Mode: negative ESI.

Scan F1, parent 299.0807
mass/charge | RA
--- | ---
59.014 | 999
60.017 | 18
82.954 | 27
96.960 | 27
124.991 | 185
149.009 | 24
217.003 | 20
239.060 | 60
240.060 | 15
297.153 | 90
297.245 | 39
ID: Candidate ion formulas, none certain: C10H19O8S-, score 0.87. Assuming C10H19O8S-: fragment formulas: 239.060 C8H15O6S-, 124.991 C2H5O4S-, 59.014 C2H3O2-. tR 0.1 min. CE 30.

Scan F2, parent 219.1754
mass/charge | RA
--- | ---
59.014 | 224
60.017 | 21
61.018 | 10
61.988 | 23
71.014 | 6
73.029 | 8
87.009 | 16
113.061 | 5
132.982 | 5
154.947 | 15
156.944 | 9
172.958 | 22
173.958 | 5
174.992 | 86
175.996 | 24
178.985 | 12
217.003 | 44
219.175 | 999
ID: No confident match or formula. tR 0.1 min. CE 30.

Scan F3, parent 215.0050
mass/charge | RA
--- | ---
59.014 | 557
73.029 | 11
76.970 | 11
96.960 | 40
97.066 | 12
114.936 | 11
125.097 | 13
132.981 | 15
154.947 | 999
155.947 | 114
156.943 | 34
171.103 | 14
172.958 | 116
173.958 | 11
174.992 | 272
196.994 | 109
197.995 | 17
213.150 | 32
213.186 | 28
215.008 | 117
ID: Candidate ion formulas, none certain: C7H8N2O2PS-, score 0.19. Precursor loses H2O to 196.994, C3H6 to 172.958. tR 0.1 min. CE 30.

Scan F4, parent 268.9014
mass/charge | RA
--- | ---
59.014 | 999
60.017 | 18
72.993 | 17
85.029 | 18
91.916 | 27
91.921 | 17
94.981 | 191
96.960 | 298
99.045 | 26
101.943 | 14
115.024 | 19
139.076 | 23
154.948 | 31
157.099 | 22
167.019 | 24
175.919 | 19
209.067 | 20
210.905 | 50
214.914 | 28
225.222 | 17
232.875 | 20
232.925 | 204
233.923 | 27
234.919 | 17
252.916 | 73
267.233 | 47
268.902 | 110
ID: Reads as inorganic or metal-containing ion. (p = 0.80). tR 0.1 min. CE 30.

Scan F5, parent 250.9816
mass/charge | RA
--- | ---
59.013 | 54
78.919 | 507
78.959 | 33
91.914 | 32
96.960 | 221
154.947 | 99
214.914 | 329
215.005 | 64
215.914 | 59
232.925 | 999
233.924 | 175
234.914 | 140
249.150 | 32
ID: Reads as inorganic or metal-containing ion. (p = 0.80). tR 0.1 min. CE 30.

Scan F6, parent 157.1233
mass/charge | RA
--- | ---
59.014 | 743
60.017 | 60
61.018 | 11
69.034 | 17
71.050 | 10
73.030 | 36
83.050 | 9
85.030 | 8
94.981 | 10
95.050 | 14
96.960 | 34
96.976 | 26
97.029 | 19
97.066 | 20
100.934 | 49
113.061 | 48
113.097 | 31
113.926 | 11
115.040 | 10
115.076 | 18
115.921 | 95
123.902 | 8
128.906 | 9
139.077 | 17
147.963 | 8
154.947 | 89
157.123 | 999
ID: Likely formula C9H18O2 ([M-H]-, ion C9H17O2-). (p = 0.72) The spectrum may be mixed. tR 0.1 min. CE 30.
Annotated peaks: 59.014 = C2H3O2- (C7H14 lost); 73.030 = C3H5O2- (C6H12 lost); 113.061 = C6H9O2- (C3H8 lost); 113.097 = C7H13O- (C2H4O lost); 157.123 = C9H17O2- (precursor)

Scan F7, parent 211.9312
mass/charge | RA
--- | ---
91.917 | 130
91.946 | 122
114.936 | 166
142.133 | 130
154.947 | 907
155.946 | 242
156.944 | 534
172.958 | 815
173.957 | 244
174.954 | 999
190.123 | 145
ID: Reads as inorganic or metal-containing ion. (p = 0.80). tR 0.1 min. CE 30.

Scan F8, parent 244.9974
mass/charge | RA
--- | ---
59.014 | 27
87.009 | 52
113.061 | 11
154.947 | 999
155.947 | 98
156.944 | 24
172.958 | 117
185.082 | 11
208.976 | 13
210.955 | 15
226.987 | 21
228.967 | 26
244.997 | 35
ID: Reads as inorganic or metal-containing ion. (p = 0.80). tR 0.1 min. CE 30.

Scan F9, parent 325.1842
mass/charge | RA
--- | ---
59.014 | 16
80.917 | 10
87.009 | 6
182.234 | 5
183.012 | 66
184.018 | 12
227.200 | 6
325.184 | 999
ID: Likely formula C18H30O3S ([M-H]-, ion C18H29O3S-). Likely class: Benzene and substituted derivatives. (p = 0.80). tR 0.1 min. CE 30.
Ranked candidates for C18H30O3S [M-H]-: 4-dodecan-3-ylbenzenesulfonic acid, CCCCCCCCCC(CC)c1ccc(S(=O)(=O)O)cc1 (0.14); 4-dodecan-2-ylbenzenesulfonic acid, CCCCCCCCCCC(C)c1ccc(S(=O)(=O)O)cc1 (0.08); Dodecylbenzenesulfonic acid, CCCCCCCCCCCCc1ccc(S(=O)(=O)O)cc1 (0.06); 4-dodecan-4-ylbenzenesulfonic acid, CCCCCCCCC(CCC)c1ccc(S(=O)(=O)O)cc1 (0.04); 4-dodecan-5-ylbenzenesulfonic acid, CCCCCCCC(CCCC)c1ccc(S(=O)(=O)O)cc1 (0.04); something else (0.64)
Annotated peaks: 59.014 = C2H3O2-; 87.009 = C3H3O3-; 183.012 = C8H7O3S-; 325.184 = C18H29O3S- (precursor)

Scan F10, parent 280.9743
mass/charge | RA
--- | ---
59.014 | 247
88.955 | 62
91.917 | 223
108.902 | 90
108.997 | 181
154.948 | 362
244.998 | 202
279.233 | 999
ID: Precursor loses HCl to 244.998. Low-mass fragments fit 59.014 C2H3O2-. tR 0.1 min. CE 30.

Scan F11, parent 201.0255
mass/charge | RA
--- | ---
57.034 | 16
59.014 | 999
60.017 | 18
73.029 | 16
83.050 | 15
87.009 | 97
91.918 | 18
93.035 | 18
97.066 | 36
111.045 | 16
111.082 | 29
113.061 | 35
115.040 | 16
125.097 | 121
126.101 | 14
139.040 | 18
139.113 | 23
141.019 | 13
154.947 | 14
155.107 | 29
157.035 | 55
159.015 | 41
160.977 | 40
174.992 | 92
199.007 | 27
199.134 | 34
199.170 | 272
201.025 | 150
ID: Unknown. tR 0.1 min. CE 30.

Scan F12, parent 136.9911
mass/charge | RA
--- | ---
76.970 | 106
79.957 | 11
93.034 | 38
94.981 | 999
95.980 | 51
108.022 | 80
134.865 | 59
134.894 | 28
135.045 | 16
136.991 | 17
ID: Reads as inorganic or metal-containing ion. (p = 0.80) The spectrum may be mixed. tR 0.1 min. CE 30.

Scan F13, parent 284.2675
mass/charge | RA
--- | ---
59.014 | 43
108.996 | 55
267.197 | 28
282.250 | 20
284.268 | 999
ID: The ion is C18H35O2-. The selected precursor is its M+1 isotope peak. tR 0.1 min. CE 30.

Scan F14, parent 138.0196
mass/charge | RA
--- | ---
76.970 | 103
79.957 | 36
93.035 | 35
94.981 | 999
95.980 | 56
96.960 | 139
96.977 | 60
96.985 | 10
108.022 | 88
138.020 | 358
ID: The ion is C6H4NO3-. Much of the strong signal is not assigned to this ion. tR 0.1 min. CE 30.

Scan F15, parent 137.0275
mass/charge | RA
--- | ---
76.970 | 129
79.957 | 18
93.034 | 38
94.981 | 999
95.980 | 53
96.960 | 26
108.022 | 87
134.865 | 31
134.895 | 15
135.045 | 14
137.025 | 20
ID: Candidate ion formulas, none certain: C4H9O3S-, score 0.46. Precursor loses C3H6 to 94.981. The spectrum may be mixed. tR 0.1 min. CE 30.

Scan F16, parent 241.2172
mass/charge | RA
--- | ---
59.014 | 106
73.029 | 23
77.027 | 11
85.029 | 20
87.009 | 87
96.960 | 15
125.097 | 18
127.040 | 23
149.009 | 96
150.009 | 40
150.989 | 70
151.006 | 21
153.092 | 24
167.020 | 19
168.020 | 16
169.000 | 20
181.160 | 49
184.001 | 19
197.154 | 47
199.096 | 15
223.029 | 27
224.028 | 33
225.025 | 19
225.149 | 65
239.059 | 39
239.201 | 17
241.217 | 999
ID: Likely formula C15H30O2 ([M-H]-, ion C15H29O2-). tR 0.2 min. CE 30.

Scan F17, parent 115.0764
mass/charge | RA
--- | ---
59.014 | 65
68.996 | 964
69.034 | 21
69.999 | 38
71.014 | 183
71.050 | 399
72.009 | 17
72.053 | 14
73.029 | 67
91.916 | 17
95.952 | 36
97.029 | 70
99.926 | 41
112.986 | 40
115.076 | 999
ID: Likely formula C6H12O2 ([M-H]-, ion C6H11O2-). tR 0.2 min. CE 30.

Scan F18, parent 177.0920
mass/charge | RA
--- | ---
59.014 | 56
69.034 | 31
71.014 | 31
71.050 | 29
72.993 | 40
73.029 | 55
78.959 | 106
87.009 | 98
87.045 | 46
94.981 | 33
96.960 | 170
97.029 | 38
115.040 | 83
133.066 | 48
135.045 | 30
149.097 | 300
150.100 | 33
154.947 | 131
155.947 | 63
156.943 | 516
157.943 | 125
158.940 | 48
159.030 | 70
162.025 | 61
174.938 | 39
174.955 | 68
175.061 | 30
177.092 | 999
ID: Likely formula C11H14O2 ([M-H]-, ion C11H13O2-). tR 0.2 min. CE 30.

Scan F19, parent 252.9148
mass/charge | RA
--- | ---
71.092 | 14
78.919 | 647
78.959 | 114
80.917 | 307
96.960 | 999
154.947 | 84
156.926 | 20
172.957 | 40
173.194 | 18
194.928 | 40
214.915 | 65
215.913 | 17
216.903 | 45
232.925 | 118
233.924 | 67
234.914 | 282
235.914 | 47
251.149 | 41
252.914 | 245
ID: Reads as inorganic or metal-containing ion. (p = 0.80) The spectrum may be mixed. tR 0.2 min. CE 30.

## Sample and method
Sample origin: Homo sapiens
Mass spectrometer: Thermo Q Exactive Orbitrap
Preparation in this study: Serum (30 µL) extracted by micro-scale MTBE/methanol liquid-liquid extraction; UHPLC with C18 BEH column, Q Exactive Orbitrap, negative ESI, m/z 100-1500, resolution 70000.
Treatment: placebo
Clinical group: healthy control
Material: blood serum
Run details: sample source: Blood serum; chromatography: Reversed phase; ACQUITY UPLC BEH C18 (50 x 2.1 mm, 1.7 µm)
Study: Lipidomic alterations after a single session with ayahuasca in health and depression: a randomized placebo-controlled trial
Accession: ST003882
